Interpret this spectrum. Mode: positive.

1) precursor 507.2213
93.0703:175[C7H9+] 135.0808:186[C9H11O+] 215.9385:859 215.9518:736 301.6920:239 339.1583:167 369.1705:180[C22H25O5+] 383.1481:200 411.1430:170 411.1801:232[C24H27O6+ (loss of C2H8O4)] 429.1541:218[C23H25O8+ (loss of C3H10O2)] 429.1906:241[C24H29O7+ (loss of C2H6O3)] 443.2069:165[C25H31O7+ (loss of CH2O2 + H2O)] 457.1850:204 471.2020:193[C26H31O8+ (loss of 2 H2O)] 475.1611:192 489.2103:210 507.2212:999[precursor]
Annotation: Ion formula probably C26H35O10+. This scan alone may not settle the call. (p = 0.81). Elutes at 7.1 min.

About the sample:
Species named by the depositors: Synechococcus and Environmental
Instrument: Q-Exactive HF
Study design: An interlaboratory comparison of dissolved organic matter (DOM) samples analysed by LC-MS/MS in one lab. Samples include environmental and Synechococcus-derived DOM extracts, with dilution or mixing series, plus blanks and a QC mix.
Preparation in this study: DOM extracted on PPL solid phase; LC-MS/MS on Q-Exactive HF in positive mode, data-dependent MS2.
Method: Q-Exactive HF, positive mode, MS2
Title: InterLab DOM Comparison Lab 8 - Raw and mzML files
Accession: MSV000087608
